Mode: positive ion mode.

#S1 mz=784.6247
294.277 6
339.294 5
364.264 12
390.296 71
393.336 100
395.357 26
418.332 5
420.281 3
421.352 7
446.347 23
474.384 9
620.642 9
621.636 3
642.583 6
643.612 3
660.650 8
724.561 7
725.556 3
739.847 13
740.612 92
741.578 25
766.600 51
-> Best ion formula, uncertain: C45H87NO7P+. Retention time: 24.2 min.

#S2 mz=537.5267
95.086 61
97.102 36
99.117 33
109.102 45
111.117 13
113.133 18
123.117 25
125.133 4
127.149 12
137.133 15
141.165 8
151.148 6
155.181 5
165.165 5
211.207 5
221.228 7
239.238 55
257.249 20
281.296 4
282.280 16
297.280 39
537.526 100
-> Candidate ion formulas, none certain: C35H69O3+ (score 0.87, explains 87%). If right, neutral C35H68O3, [M+H]+. Assuming C35H69O3+: fragment formulas: 297.280 C19H37O2+, 257.249 C16H33O2+, 239.238 C16H31O+, 221.228 C16H29+, 211.207 C14H27O+, 165.165 C12H21+, 155.181 C11H23+, 151.148 C11H19+, 141.165 C10H21+, 137.133 C10H17+, 127.149 C9H19+, 125.133 C9H17+, 123.117 C9H15+, 113.133 C8H17+, 111.117 C8H15+, 109.102 C8H13+, 99.117 C7H15+, 97.102 C7H13+, 95.086 C7H11+. Retention time: 24.4 min.

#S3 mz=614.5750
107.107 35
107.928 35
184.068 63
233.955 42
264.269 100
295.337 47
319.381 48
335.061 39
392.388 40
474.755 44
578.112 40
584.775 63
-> Best ion formula, uncertain: C37H76NO5+. Retention time: 24.4 min.

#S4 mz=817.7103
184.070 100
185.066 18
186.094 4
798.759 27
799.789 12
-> Best ion formula, uncertain: C47H96N2O6P+. The selected precursor is its M+2 isotope peak. Retention time: 24.4 min.

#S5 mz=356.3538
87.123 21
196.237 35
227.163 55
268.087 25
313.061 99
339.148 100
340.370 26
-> Composition C22H46NO2+; not identified further. Some main peaks are unassigned, so the spectrum may be mixed. Retention time: 24.4 min.

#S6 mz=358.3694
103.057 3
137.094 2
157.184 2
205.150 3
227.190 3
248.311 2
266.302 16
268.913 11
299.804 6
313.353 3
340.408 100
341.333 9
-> Best ion formula, uncertain: C22H48NO2+. Some main peaks are unassigned, so the spectrum may be mixed. Retention time: 24.5 min.

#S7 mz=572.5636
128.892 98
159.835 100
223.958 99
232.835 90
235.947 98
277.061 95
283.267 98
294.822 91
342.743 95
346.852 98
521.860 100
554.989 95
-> Likely inorganic or metal-containing ion. Retention time: 24.5 min.

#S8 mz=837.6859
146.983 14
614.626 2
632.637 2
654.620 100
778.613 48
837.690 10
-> Probably SM 42:1;O2, C47H95N2O6P, as [M+Na]+. Retention time: 24.5 min.
Fragment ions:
- m/z 146.983 C2H5NaO4P+
- m/z 778.613 C44H86NNaO6P+ (C3H9N lost)
- m/z 837.690 precursor

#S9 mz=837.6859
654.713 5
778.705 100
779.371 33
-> Composition C47H95N2NaO6P+; not identified further. A better scan would help confirm this. Retention time: 24.5 min.

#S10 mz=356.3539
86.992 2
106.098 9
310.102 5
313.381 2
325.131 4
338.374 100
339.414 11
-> Composition C22H46NO2+; not identified further. Some main peaks are unassigned, so the spectrum may be mixed. Retention time: 24.6 min.

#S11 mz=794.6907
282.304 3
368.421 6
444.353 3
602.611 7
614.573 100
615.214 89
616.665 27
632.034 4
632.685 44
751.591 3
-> Ion C48H92NO7+, likely [M+H-H2O]+ of C48H93NO8; structure open. Likely class: Sphingolipids. A better scan would help confirm this. Retention time: 24.6 min.
Fragment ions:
- m/z 614.573 C37H76NO5+

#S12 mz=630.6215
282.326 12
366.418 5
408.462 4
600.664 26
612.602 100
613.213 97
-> Likely inorganic or metal-containing ion. Retention time: 24.6 min.

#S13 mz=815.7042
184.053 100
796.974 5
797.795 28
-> A weak lead: SM 42:1;O2, C47H95N2O6P, [M+H]+. Retention time: 24.6 min.

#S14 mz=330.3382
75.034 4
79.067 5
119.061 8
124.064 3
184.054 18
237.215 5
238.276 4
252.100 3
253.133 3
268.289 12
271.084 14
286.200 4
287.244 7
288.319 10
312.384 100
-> Best ion formula, uncertain: C20H44NO2+. Some main peaks are unassigned, so the spectrum may be mixed. Retention time: 24.7 min.

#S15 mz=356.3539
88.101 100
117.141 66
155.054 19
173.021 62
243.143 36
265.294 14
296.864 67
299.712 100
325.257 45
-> Composition C22H46NO2+; not identified further. Some main peaks are unassigned, so the spectrum may be mixed. Retention time: 24.7 min.

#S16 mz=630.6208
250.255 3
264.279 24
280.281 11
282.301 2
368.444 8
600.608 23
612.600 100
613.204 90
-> Best ion formula, uncertain: C42H80NO2+. A better scan would help confirm this. Some main peaks are unassigned, so the spectrum may be mixed. Retention time: 24.7 min.

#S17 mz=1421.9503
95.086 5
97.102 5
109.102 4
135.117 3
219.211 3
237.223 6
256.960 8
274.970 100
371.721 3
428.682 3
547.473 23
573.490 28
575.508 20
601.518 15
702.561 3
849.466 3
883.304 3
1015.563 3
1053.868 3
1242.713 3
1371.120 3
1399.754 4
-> A weak lead: CL 68:5, C77H140O17P2, [M+Na]+. This ion alone may not settle the call. Retention time: 24.7 min.
Fragment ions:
- m/z 95.086 C7H11+
- m/z 97.102 C7H13+
- m/z 109.102 C8H13+
- m/z 237.223 C16H29O+
- m/z 256.960 C3H8NaO8P2+
- m/z 274.970 C3H10NaO9P2+

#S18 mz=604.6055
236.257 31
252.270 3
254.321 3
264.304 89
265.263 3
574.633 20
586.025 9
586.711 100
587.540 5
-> Composition C40H78NO2+; not identified further. A better scan would help confirm this. Some main peaks are unassigned, so the spectrum may be mixed. Retention time: 24.8 min.

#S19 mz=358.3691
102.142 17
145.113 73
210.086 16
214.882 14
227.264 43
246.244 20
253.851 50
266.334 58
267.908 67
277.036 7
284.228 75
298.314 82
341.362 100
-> Best ion formula, uncertain: C22H48NO2+. Retention time: 24.9 min.

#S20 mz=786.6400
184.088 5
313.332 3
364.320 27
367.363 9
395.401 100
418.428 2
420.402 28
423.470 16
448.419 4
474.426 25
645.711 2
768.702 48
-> Composition C45H89NO7P+; not identified further. A better scan would help confirm this. Some main peaks are unassigned, so the spectrum may be mixed. Retention time: 24.9 min.

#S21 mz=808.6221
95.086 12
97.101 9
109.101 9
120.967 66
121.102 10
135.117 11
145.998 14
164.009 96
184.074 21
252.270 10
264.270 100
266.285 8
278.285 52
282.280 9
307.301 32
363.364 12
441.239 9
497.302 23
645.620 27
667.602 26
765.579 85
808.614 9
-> Best ion formula, uncertain: C47H87NO7P+. A better scan would help confirm this. Retention time: 25.0 min.
Fragment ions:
- m/z 95.086 C7H11+
- m/z 97.101 C7H13+
- m/z 109.101 C8H13+
- m/z 121.102 C9H13+
- m/z 135.117 C10H15+
- m/z 184.074 C5H15NO4P+
- m/z 252.270 C17H34N+
- m/z 264.270 C18H34N+
- m/z 266.285 C18H36N+
- m/z 278.285 C19H36N+
- m/z 282.280 C18H36NO+
- m/z 307.301 C21H39O+
- m/z 363.364 C25H47O+
- m/z 645.620 C43H81O3+

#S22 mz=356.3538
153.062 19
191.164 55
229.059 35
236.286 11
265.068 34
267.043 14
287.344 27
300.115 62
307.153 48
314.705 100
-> Best ion formula, uncertain: C22H46NO2+. Some main peaks are unassigned, so the spectrum may be mixed. Retention time: 25.0 min.

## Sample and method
Organism: Homo sapiens
Mass spectrometer: LTQ Orbitrap Velos
Strain: HEK293T
Time: 48 h
Material: cells
Treatment: viral protein NSP13 plasmid
Title: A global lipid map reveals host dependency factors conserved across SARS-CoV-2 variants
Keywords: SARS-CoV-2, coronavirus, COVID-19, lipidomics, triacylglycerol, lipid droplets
